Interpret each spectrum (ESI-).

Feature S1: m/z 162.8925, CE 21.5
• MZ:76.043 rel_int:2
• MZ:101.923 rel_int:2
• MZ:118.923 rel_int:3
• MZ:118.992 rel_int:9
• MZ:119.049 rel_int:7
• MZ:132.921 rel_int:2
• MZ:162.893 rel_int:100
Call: Likely inorganic or metal-containing ion. This scan alone may not settle the call. Confidence 0.78. RT = 15.1 min

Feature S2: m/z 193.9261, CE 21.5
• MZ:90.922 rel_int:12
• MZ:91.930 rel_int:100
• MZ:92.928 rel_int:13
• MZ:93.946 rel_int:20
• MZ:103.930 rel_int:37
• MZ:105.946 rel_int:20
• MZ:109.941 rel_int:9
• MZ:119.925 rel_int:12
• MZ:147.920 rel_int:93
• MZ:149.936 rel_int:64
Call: Likely inorganic or metal-containing ion. Confidence 0.80. RT = 15.1 min

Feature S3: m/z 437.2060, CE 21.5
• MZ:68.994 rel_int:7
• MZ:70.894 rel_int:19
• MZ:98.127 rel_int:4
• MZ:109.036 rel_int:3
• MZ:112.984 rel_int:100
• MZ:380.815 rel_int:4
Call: Best ion formula, uncertain: C23H30N2NaO5-. Another ion of the same compound would help confirm this. RT = 15.1 min

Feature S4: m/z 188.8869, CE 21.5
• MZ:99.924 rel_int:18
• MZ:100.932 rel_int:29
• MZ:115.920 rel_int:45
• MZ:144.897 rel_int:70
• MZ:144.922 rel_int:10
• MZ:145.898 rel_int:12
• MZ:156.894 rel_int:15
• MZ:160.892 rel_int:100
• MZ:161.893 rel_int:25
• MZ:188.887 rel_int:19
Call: Likely inorganic or metal-containing ion. Confidence 0.80. RT = 15.1 min

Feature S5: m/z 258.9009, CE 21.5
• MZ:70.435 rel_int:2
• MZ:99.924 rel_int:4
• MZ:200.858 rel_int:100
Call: Likely inorganic or metal-containing ion. This scan alone may not settle the call. Confidence 0.78. RT = 15.1 min

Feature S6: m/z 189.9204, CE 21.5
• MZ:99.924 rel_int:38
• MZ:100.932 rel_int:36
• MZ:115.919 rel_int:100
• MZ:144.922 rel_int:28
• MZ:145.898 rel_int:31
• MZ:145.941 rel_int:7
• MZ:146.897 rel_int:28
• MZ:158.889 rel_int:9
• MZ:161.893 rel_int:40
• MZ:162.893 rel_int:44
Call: Likely inorganic or metal-containing ion. Confidence 0.80. RT = 15.1 min

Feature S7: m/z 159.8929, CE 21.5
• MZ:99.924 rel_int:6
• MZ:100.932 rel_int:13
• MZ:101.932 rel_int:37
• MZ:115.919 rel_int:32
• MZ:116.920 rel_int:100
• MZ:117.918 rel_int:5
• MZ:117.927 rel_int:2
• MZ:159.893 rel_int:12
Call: Likely inorganic or metal-containing ion. Confidence 0.80. The spectrum may be mixed. RT = 15.1 min

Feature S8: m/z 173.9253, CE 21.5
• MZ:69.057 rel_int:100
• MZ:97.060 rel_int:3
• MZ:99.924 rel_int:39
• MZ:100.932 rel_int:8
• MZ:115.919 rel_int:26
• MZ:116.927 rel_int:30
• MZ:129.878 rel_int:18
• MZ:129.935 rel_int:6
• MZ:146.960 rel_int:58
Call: Likely inorganic or metal-containing ion. Confidence 0.80. RT = 15.1 min

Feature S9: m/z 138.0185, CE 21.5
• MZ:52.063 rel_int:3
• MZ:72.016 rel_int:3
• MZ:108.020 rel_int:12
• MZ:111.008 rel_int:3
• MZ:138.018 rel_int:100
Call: Likely inorganic or metal-containing ion. This scan alone may not settle the call. Confidence 0.78. RT = 15.1 min

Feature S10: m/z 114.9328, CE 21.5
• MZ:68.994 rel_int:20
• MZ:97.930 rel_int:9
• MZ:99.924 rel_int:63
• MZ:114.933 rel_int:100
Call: Likely inorganic or metal-containing ion. This scan alone may not settle the call. Confidence 0.78. RT = 15.1 min

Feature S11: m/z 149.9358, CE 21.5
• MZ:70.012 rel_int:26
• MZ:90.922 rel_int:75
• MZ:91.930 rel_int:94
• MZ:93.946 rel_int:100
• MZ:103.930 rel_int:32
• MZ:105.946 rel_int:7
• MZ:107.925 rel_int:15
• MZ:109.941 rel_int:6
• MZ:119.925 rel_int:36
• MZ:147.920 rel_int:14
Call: Likely inorganic or metal-containing ion. Confidence 0.80. RT = 15.1 min

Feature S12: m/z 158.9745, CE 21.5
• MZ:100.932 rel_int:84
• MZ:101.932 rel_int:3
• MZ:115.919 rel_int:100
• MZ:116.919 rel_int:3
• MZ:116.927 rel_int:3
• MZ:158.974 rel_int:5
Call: Likely inorganic or metal-containing ion. Confidence 0.80. RT = 15.1 min

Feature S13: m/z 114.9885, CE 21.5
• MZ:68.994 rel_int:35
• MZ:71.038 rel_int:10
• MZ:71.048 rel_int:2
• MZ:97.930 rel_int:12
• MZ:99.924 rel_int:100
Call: Likely inorganic or metal-containing ion. This scan alone may not settle the call. Confidence 0.78. The spectrum may be mixed. RT = 15.1 min

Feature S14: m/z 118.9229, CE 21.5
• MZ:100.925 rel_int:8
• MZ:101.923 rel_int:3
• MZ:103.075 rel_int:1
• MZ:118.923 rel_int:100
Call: Likely inorganic or metal-containing ion. This scan alone may not settle the call. Confidence 0.78. The spectrum may be mixed. RT = 15.1 min

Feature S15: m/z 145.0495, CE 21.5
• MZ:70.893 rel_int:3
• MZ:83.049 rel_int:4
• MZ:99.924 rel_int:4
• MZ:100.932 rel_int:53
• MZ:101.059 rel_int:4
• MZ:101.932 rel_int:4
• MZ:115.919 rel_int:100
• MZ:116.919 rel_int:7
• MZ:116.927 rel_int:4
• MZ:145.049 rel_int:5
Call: Likely inorganic or metal-containing ion. Confidence 0.80. The spectrum may be mixed. RT = 15.1 min

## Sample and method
Species: Solanum lycopersicum
MS platform: Thermo Q Exactive Plus Orbitrap
Sample: extract: isopropanol/chloroform/methanol lipid extraction; strain: Moneymaker; treatment: hypoxia (48 h waterlogging); material: roots; method: C30 reversed phase, negative mode; chromatography: Reversed phase; Thermo Accucore C30 (150 x 2.1mm,2.6um)
Project: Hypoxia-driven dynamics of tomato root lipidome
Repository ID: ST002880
